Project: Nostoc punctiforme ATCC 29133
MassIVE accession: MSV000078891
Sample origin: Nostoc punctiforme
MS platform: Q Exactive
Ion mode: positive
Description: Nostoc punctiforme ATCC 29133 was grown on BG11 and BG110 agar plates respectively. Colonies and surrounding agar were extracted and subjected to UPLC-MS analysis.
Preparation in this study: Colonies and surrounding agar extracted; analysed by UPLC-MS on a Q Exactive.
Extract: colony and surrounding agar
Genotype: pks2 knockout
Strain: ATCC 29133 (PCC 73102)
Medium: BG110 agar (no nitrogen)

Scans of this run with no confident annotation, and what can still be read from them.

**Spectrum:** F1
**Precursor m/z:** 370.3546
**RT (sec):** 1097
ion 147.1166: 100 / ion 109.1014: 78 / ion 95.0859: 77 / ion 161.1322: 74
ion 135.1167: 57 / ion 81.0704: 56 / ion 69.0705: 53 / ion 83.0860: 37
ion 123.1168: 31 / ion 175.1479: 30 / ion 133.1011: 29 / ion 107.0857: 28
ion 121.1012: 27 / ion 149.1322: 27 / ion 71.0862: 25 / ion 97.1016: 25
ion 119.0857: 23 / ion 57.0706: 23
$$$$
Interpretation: Low-mass fragments fit 135.1167 C10H15+, 133.1011 C10H13+, 123.1168 C9H15+, 121.1012 C9H13+, 119.0857 C9H11+, 109.1014 C8H13+, 107.0857 C8H11+, 97.1016 C7H13+, 95.0859 C7H11+, 83.0860 C6H11+, 81.0704 C6H9+, 71.0862 C5H11+, 69.0705 C5H9+. Formula: undetermined. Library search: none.

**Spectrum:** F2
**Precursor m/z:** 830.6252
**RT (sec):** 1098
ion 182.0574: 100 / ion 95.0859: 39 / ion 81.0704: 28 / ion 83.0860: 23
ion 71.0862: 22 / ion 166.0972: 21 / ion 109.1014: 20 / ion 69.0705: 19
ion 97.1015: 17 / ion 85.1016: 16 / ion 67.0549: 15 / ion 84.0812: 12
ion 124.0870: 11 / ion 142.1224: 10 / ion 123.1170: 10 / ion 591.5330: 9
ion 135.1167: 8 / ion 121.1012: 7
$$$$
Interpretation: Low-mass fragments fit 135.1167 C10H15+, 124.0870 C6H10N3+, 123.1170 C9H15+, 121.1012 C9H13+, 109.1014 C8H13+, 97.1015 C7H13+, 95.0859 C7H11+, 85.1016 C6H13+, 84.0812 C5H10N+, 83.0860 C6H11+, 81.0704 C6H9+, 71.0862 C5H11+, 69.0705 C5H9+, 67.0549 C5H7+. Formula: undetermined. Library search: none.

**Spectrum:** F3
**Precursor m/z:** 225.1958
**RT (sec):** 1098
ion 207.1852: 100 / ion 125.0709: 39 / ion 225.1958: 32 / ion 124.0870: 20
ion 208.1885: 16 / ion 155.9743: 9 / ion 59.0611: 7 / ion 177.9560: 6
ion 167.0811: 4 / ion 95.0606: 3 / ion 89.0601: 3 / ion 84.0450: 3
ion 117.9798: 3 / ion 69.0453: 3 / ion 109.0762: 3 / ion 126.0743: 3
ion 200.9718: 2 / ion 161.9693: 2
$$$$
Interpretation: Low-mass fragments fit 125.0709 C6H9N2O+, 59.0611 C2H7N2+. Formula: undetermined. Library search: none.

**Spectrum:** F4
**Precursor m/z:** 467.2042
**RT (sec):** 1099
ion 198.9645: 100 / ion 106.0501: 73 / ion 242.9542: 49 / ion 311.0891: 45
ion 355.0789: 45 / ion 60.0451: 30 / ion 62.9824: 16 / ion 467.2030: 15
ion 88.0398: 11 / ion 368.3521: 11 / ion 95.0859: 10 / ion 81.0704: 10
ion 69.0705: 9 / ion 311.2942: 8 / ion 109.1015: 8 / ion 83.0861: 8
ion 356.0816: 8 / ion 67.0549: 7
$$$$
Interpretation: Low-mass fragments fit 109.1015 C8H13+, 106.0501 C3H8NO3+, 95.0859 C7H11+, 88.0398 C3H6NO2+, 83.0861 C6H11+, 81.0704 C6H9+, 69.0705 C5H9+, 67.0549 C5H7+, 60.0451 C2H6NO+. Formula: undetermined. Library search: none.

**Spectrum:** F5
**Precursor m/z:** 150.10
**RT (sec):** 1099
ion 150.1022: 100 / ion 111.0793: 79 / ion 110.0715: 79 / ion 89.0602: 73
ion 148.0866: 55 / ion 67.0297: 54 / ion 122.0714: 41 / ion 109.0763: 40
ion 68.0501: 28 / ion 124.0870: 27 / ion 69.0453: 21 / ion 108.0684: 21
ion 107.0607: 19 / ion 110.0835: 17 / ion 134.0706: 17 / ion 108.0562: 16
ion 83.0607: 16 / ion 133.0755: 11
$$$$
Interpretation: Low-mass fragments fit 89.0602 C4H9O2+, 83.0607 C4H7N2+, 69.0453 C3H5N2+, 68.0501 C4H6N+. Formula: undetermined. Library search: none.

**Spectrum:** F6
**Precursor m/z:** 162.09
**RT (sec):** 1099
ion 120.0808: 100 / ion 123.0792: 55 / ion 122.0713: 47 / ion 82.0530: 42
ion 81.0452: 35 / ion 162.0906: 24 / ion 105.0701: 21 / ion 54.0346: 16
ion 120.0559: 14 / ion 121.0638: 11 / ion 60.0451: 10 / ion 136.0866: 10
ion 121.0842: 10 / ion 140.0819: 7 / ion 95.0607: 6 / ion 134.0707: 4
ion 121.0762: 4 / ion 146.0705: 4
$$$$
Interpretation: Low-mass fragments fit 122.0713 C6H8N3+, 120.0808 C8H10N+, 120.0559 C6H6N3+, 105.0701 C8H9+, 95.0607 C5H7N2+, 60.0451 C2H6NO+. Formula: undetermined. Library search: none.

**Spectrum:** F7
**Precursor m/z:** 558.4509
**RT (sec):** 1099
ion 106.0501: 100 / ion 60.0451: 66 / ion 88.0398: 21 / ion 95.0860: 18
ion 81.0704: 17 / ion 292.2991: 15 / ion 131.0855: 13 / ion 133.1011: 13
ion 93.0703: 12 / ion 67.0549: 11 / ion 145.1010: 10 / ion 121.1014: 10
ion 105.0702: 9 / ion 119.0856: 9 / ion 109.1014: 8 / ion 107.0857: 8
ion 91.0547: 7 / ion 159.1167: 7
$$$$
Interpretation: Low-mass fragments fit 159.1167 C12H15+, 145.1010 C11H13+, 133.1011 C10H13+, 131.0855 C10H11+, 121.1014 C9H13+, 119.0856 C9H11+, 109.1014 C8H13+, 107.0857 C8H11+, 106.0501 C3H8NO3+, 105.0702 C8H9+, 95.0860 C7H11+, 93.0703 C7H9+, 91.0547 C7H7+, 88.0398 C3H6NO2+, 81.0704 C6H9+, 67.0549 C5H7+, 60.0451 C2H6NO+. Formula: undetermined. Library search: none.

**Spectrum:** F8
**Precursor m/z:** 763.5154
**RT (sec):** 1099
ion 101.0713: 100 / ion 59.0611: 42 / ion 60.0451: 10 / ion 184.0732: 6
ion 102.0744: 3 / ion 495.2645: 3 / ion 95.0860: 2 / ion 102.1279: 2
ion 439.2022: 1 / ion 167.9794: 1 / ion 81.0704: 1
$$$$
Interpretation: Low-mass fragments fit 101.0713 C4H9N2O+, 60.0451 C2H6NO+, 59.0611 C2H7N2+. Formula: undetermined. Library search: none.

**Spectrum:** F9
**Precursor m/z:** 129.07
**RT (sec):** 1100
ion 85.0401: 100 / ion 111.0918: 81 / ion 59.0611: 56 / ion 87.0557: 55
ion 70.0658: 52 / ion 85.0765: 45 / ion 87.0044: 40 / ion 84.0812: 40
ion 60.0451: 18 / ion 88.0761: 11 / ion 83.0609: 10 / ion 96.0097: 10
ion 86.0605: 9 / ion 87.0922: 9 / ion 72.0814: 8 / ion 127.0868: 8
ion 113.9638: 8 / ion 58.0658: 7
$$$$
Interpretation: Formula: undetermined. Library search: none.

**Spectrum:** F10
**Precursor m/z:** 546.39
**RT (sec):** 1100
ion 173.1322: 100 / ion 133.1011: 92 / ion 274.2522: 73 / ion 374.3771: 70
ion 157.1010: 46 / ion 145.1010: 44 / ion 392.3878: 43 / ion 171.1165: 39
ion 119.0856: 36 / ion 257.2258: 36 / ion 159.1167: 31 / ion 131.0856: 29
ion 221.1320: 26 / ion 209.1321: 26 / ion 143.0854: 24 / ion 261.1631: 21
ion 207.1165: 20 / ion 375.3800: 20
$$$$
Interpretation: Low-mass fragments fit 159.1167 C12H15+, 145.1010 C11H13+, 143.0854 C11H11+, 133.1011 C10H13+, 131.0856 C10H11+, 119.0856 C9H11+. Formula: undetermined. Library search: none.

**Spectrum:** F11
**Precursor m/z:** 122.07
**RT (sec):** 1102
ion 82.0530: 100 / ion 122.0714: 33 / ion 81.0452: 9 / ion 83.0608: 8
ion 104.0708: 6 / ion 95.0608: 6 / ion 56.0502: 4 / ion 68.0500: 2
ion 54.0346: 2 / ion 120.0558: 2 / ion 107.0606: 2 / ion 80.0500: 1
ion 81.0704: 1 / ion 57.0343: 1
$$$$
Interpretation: Low-mass fragments fit 95.0608 C5H7N2+, 83.0608 C4H7N2+, 81.0452 C4H5N2+. Formula: undetermined. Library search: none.

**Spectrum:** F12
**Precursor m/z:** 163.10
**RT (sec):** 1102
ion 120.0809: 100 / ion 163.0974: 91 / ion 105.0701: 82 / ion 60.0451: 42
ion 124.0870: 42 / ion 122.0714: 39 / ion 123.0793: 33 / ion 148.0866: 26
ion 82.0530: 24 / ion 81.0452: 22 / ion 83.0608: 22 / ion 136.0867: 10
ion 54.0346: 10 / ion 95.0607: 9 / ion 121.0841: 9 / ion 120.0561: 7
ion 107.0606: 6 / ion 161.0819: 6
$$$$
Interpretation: Low-mass fragments fit 120.0809 C8H10N+, 120.0561 C6H6N3+, 107.0606 C6H7N2+, 105.0701 C8H9+, 95.0607 C5H7N2+, 83.0608 C4H7N2+, 81.0452 C4H5N2+. Formula: undetermined. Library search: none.

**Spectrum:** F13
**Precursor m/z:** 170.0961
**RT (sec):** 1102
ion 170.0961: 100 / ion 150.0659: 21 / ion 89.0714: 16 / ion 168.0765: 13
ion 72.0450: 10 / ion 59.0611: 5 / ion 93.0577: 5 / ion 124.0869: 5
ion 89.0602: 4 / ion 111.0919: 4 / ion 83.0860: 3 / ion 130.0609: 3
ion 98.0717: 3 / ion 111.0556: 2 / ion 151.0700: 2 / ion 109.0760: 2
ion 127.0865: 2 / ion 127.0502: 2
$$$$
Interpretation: Formula: undetermined. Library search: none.

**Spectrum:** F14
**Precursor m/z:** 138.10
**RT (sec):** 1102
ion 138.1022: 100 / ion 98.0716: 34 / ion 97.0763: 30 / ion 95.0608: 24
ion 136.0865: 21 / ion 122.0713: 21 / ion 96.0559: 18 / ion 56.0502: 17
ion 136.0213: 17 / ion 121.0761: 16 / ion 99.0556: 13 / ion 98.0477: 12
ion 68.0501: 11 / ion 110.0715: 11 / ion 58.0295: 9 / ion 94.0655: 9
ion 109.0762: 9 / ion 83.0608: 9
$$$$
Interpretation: Low-mass fragments fit 56.0502 C3H6N+. Formula: undetermined. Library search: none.

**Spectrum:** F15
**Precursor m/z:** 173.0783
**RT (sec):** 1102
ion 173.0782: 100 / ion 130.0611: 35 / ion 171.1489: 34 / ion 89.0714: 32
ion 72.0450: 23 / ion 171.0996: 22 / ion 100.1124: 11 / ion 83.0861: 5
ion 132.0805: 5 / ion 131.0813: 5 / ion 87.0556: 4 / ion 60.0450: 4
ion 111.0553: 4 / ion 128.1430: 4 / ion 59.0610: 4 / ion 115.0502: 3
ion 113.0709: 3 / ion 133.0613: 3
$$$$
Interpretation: Low-mass fragments fit 131.0813 C5H11N2O2+, 115.0502 C4H7N2O2+, 113.0709 C5H9N2O+, 111.0553 C5H7N2O+. Formula: undetermined. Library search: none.

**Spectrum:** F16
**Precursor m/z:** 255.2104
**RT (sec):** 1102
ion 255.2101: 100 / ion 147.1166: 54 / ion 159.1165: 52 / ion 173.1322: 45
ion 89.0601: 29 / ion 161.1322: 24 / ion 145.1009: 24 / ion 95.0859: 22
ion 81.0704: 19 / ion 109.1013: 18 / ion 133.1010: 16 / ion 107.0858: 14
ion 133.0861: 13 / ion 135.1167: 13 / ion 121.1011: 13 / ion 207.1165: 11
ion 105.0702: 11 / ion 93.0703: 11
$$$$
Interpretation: Low-mass fragments fit 135.1167 C10H15+, 133.1010 C10H13+, 121.1011 C9H13+, 109.1013 C8H13+, 107.0858 C8H11+, 105.0702 C8H9+, 95.0859 C7H11+, 93.0703 C7H9+, 81.0704 C6H9+. Formula: undetermined. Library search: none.

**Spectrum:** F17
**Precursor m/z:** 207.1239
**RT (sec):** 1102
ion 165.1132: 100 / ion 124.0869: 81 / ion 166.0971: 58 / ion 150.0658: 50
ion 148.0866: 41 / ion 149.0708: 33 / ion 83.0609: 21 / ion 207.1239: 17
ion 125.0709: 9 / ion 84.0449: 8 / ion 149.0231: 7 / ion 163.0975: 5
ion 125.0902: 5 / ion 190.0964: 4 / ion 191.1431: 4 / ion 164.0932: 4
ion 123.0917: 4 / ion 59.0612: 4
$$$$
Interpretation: Low-mass fragments fit 125.0709 C6H9N2O+, 124.0869 C6H10N3+, 84.0449 C4H6NO+, 83.0609 C4H7N2+. Formula: undetermined. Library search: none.

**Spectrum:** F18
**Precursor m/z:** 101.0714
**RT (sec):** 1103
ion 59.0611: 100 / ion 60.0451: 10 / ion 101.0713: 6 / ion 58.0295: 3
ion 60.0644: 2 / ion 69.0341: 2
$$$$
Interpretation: Low-mass fragments fit 60.0451 C2H6NO+, 59.0611 C2H7N2+. Formula: undetermined. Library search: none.

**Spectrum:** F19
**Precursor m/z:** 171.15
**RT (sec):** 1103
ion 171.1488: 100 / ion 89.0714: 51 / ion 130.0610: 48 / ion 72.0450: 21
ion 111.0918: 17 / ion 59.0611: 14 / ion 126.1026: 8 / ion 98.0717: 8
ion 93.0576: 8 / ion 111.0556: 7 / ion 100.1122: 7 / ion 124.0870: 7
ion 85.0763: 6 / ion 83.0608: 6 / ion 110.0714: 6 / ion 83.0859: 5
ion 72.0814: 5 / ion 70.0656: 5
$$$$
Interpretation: Low-mass fragments fit 111.0918 C6H11N2+, 100.1122 C6H14N+, 98.0717 C4H8N3+, 89.0714 C3H9N2O+, 85.0763 C4H9N2+, 83.0859 C6H11+, 83.0608 C4H7N2+, 72.0814 C4H10N+, 72.0450 C3H6NO+, 70.0656 C4H8N+, 59.0611 C2H7N2+. Formula: undetermined. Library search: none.

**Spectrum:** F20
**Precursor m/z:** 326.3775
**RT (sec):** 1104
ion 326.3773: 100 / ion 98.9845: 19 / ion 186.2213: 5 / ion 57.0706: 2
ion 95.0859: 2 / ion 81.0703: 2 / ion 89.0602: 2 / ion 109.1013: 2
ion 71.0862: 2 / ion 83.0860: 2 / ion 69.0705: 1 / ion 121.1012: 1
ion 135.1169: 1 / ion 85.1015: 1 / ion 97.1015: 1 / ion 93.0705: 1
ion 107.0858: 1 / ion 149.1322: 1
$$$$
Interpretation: Low-mass fragments fit 121.1012 C9H13+, 109.1013 C8H13+, 107.0858 C8H11+, 97.1015 C7H13+, 95.0859 C7H11+, 93.0705 C7H9+, 89.0602 C4H9O2+, 85.1015 C6H13+, 83.0860 C6H11+, 81.0703 C6H9+, 71.0862 C5H11+, 69.0705 C5H9+, 57.0706 C4H9+. Formula: undetermined. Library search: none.

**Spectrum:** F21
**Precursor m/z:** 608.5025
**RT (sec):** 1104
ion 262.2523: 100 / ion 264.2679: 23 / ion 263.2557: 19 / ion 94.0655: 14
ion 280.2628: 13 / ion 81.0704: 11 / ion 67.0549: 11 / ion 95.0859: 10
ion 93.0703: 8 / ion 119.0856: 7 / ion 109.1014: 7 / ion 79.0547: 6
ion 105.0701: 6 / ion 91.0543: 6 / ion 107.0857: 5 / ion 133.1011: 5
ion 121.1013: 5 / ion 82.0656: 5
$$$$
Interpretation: Low-mass fragments fit 133.1011 C10H13+, 121.1013 C9H13+, 119.0856 C9H11+, 109.1014 C8H13+, 107.0857 C8H11+, 105.0701 C8H9+, 95.0859 C7H11+, 94.0655 C6H8N+, 93.0703 C7H9+, 91.0543 C7H7+, 82.0656 C5H8N+, 81.0704 C6H9+, 79.0547 C6H7+, 67.0549 C5H7+. Formula: undetermined. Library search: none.

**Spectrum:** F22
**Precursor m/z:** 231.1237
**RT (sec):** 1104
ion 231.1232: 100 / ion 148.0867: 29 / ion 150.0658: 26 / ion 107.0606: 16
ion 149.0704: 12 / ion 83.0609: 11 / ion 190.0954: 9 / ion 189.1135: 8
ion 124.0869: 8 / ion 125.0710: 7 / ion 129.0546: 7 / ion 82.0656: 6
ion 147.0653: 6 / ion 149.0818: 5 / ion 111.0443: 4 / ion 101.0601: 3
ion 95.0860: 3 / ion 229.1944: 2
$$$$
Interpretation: Low-mass fragments fit 129.0546 C6H9O3+, 125.0710 C6H9N2O+, 124.0869 C6H10N3+, 111.0443 C6H7O2+, 107.0606 C6H7N2+, 101.0601 C5H9O2+, 95.0860 C7H11+, 83.0609 C4H7N2+, 82.0656 C5H8N+. Formula: undetermined. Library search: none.

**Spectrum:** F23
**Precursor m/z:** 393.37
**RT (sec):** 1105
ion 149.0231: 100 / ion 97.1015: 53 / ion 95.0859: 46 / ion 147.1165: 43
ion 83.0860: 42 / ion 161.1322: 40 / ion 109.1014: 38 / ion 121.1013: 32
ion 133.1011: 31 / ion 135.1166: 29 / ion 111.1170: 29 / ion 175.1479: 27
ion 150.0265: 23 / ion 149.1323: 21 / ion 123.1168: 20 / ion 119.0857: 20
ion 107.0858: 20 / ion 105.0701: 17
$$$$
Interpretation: Low-mass fragments fit 149.1323 C11H17+, 135.1166 C10H15+, 133.1011 C10H13+, 123.1168 C9H15+, 121.1013 C9H13+, 119.0857 C9H11+, 111.1170 C8H15+, 109.1014 C8H13+, 107.0858 C8H11+, 105.0701 C8H9+, 97.1015 C7H13+, 95.0859 C7H11+, 83.0860 C6H11+. Formula: undetermined. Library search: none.

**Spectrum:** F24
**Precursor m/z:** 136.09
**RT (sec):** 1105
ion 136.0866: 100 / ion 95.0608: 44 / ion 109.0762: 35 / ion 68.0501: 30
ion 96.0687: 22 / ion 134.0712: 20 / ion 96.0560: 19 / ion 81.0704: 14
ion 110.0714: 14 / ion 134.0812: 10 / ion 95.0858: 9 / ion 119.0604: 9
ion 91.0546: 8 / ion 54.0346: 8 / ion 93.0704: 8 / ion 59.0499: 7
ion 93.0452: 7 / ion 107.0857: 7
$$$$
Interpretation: Low-mass fragments fit 107.0857 C8H11+, 95.0858 C7H11+, 93.0704 C7H9+, 91.0546 C7H7+, 81.0704 C6H9+. Formula: undetermined. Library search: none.

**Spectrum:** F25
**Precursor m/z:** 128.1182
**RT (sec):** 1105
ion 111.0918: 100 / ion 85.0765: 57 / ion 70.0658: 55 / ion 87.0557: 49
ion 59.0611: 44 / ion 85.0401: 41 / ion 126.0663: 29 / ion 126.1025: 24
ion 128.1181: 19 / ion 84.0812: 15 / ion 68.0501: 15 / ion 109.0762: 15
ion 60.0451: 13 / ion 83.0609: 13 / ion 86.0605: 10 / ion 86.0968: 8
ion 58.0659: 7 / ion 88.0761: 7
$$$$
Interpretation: Low-mass fragments fit 126.1025 C6H12N3+, 111.0918 C6H11N2+, 86.0968 C5H12N+, 85.0765 C4H9N2+, 84.0812 C5H10N+, 83.0609 C4H7N2+, 70.0658 C4H8N+, 68.0501 C4H6N+, 59.0611 C2H7N2+. Formula: undetermined. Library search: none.
